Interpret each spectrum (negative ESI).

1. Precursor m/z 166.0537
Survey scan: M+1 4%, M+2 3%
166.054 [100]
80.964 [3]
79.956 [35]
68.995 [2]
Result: Likely inorganic or metal-containing ion. A better scan would help confirm this. Estimated probability 0.78. RT 6.2 min. CE 35.

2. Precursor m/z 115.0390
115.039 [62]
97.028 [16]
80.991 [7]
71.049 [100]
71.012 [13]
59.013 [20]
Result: Ion C5H7O3-, likely [M-H]- of C5H8O3; structure open. Estimated probability 0.85. The spectrum may be mixed. RT 6.3 min. CE 35.
Peaks:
  m/z 59.013 C2H3O2- (C3H4O lost)
  m/z 71.012 C3H3O2- (C2H4O lost)
  m/z 71.049 C4H7O- (CO2 lost)
  m/z 97.028 C5H5O2- (H2O lost)
  m/z 115.039 precursor
Ranked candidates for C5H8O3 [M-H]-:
  5-oxopentanoate, O=CCCCC(=O)O, p=0.18
  Levulinic acid, CC(=O)CCC(=O)O, p=0.07
  4-hydroxypent-2-enoic acid, CC(O)C=CC(=O)O, p=0.06
  2-Methylacetoacetic acid, CC(=O)C(C)C(=O)O, p=0.04
  5-hydroxypent-4-enoic acid, O=C(O)CCC=CO (in silico), p=0.03
  not listed, p=0.62

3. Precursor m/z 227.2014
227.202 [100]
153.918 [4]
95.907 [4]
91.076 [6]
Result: Ion formula probably C14H27O2-. The spectrum may be mixed. RT 6.3 min. CE 35.

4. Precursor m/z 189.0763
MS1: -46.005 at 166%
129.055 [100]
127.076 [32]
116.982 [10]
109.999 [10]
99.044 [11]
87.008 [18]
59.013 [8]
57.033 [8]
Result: Composition C8H13O5-; not identified further. A better scan would help confirm this. Estimated probability 0.91. RT 6.4 min. CE 35.
Peaks:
  m/z 57.033 C3H5O-
  m/z 59.013 C2H3O2-
  m/z 87.008 C3H3O3-
  m/z 99.044 C5H7O2- (C3H6O3 lost)
  m/z 116.982 C3HO5- (C5H12 lost)
  m/z 127.076 C7H11O2- (CH2O3 lost)
  m/z 129.055 C6H9O3- (C2H4O2 lost)

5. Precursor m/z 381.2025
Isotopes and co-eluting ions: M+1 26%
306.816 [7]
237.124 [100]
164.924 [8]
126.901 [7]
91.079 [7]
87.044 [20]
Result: Fragments with one fitting formula: 87.044 C4H7O2-. Tentative formulas, best first: C19H29N2O6- (57% of fragment height). RT 6.5 min. CE 35.

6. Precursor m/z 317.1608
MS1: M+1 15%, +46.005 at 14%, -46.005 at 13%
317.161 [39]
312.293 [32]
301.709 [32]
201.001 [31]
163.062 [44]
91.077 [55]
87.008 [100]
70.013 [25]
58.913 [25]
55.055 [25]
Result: Fragments with one fitting formula: 91.077 C4H11O2-, 87.008 C3H3O3-, 55.055 C4H7-. Tentative formulas, best first: C15H25O7- (52% of fragment height). RT 6.6 min. CE 35.

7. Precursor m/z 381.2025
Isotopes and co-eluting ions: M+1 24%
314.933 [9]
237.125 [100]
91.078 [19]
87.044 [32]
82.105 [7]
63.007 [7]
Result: Fragments with one fitting formula: 91.078 C4H11O2-, 87.044 C4H7O2-. Tentative formulas, best first: C19H29N2O6- (71% of fragment height). RT 6.9 min. CE 35.

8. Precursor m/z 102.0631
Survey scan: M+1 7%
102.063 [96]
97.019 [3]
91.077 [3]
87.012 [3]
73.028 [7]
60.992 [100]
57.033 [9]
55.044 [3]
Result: Unknown. RT 7.0 min. CE 35.

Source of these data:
Organism or sample type: Mus musculus
Instrument: Thermo Q Exactive Orbitrap
Preparation in this study: Cells rinsed in ice-cold ammonium acetate, extracted with 80% methanol, dried, resuspended in water/acetonitrile; ZIC-pHILIC HILIC column, Q-Exactive, polarity switching, MS1 resolution 70,000.
Treatment: IL-2 and IL-15 stimulation
Material: primary NK cells from spleen
Title: Primary human and mouse NK cell metabolomics
Repository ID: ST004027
